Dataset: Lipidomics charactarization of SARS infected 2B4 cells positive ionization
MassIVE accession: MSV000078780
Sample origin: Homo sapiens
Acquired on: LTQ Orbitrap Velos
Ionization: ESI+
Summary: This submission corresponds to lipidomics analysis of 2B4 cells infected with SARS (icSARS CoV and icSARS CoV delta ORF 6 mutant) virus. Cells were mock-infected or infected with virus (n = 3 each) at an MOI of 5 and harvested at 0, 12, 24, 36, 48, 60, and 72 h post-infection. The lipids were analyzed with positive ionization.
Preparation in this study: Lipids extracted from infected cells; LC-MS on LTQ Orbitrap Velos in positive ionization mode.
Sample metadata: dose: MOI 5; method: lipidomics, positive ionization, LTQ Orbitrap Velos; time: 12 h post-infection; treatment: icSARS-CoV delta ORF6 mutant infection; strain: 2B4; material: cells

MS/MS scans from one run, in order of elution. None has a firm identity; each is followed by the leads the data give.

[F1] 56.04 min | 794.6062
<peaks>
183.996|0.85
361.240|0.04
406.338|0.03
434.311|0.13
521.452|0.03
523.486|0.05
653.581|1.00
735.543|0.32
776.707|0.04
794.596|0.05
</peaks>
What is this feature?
Best ion formula, uncertain: C46H85NO7P+. A better scan would help confirm this.

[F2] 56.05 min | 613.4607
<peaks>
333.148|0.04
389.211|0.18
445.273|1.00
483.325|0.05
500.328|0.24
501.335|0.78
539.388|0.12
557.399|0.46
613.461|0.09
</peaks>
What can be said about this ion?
Neutral losses: C4H8 to 557.399. Tentative formulas, best first: C42H61O3+ (98% of fragment height). The first would be C42H60O3 as [M+H]+.

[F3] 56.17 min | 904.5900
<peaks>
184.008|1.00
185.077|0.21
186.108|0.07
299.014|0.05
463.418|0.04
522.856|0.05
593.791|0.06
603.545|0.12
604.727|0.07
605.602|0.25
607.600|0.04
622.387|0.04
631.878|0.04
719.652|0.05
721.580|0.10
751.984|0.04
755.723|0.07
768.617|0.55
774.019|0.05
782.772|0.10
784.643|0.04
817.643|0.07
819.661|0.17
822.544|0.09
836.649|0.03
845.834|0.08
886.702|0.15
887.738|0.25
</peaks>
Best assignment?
Best ion formula, uncertain: C47H87NO13P+.

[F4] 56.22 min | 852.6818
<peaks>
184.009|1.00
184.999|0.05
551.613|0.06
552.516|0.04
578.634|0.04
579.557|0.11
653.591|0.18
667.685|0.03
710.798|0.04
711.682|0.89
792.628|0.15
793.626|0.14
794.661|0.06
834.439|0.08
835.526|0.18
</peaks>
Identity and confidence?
Best ion formula, uncertain: C50H95NO7P+. A better scan would help confirm this.

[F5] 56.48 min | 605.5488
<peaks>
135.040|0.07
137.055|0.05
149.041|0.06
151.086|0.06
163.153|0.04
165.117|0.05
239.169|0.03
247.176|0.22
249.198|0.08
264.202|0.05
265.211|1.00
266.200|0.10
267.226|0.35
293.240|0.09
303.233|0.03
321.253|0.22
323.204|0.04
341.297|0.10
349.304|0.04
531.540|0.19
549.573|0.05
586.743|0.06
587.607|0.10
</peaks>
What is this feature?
Ion formula C39H73O4+; adduct and structure open. A better scan would help confirm this. Some main peaks are unassigned, so the spectrum may be mixed.

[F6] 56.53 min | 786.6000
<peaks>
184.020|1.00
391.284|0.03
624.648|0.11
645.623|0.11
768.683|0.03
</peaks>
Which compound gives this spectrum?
Best ion formula, uncertain: C44H85NO8P+.

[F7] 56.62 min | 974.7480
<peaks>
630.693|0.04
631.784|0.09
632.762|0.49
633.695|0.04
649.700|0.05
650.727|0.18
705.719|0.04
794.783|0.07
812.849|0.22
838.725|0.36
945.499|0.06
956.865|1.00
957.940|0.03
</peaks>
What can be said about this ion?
Best ion formula, uncertain: C54H104NO13+. A better scan would help confirm this. Some main peaks are unassigned, so the spectrum may be mixed.

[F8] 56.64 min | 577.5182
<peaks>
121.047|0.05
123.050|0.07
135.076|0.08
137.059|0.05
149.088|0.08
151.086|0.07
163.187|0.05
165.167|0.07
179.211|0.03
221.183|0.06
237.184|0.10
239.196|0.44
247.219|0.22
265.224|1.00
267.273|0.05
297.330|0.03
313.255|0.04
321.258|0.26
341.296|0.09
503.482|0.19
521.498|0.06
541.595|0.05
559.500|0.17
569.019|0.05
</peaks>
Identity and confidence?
Ion formula C37H69O4+; adduct and structure open. A better scan would help confirm this. Some main peaks are unassigned, so the spectrum may be mixed.

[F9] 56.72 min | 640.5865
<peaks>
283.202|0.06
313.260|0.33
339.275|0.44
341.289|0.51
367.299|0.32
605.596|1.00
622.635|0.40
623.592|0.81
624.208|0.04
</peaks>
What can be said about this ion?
Best ion formula, uncertain: C39H78NO5+. A better scan would help confirm this. Some main peaks are unassigned, so the spectrum may be mixed.

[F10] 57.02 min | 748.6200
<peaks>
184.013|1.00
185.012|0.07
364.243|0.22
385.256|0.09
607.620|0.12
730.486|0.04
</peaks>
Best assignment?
Best ion formula, uncertain: C42H87NO7P+.

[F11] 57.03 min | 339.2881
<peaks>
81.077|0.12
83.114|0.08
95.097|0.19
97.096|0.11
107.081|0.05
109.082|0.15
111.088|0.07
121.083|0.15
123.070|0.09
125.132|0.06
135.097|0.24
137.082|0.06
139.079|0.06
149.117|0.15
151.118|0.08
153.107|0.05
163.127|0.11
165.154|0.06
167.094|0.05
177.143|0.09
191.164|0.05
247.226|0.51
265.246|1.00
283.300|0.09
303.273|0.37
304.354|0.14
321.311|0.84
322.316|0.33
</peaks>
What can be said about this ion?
Ion formula C21H39O3+; adduct and structure open. A better scan would help confirm this. Some main peaks are unassigned, so the spectrum may be mixed.

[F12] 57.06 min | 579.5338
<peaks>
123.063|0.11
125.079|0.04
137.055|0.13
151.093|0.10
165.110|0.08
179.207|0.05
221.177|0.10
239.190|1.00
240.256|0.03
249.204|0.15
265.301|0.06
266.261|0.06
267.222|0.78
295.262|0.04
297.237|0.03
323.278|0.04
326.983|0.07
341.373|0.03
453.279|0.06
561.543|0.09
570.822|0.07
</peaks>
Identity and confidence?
Ion formula C37H71O4+; adduct and structure open. A better scan would help confirm this.

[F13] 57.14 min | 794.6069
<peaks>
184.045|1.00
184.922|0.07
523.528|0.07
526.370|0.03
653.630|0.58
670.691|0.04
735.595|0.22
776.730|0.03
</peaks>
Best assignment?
Best ion formula, uncertain: C46H85NO7P+. A better scan would help confirm this.

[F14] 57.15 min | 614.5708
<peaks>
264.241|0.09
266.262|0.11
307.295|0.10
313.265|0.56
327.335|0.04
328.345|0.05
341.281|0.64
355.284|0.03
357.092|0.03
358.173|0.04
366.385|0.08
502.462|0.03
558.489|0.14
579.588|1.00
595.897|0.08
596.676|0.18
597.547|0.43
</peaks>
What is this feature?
Best ion formula, uncertain: C37H76NO5+.

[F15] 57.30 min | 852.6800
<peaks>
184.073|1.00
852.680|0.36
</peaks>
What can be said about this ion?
Probably PC O-42:4, C50H94NO7P, as [M+H]+.

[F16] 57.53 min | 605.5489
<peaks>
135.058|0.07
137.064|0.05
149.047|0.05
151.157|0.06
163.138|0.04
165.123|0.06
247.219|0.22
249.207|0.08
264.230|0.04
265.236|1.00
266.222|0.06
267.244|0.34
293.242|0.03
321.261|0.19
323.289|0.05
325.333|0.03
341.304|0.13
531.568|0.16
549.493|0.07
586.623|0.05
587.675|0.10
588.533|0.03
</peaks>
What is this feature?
Ion formula C39H73O4+; adduct and structure open. A better scan would help confirm this. Some main peaks are unassigned, so the spectrum may be mixed.

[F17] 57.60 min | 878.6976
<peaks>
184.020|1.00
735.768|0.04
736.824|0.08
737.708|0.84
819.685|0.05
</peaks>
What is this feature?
Best ion formula, uncertain: C52H97NO7P+. A better scan would help confirm this.

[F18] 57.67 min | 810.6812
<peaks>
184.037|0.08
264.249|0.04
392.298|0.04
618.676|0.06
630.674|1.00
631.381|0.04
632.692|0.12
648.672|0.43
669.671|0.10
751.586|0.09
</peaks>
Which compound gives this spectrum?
Ion formula C48H92NO8+; adduct and structure open. A better scan would help confirm this.

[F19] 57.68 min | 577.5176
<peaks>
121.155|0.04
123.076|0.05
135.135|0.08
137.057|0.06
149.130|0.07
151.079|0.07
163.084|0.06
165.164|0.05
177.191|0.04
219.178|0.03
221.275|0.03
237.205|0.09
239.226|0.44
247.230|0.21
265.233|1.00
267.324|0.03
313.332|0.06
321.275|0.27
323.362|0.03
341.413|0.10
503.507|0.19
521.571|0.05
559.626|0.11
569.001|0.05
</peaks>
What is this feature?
Ion formula C37H69O4+; adduct and structure open. A better scan would help confirm this. Some main peaks are unassigned, so the spectrum may be mixed.
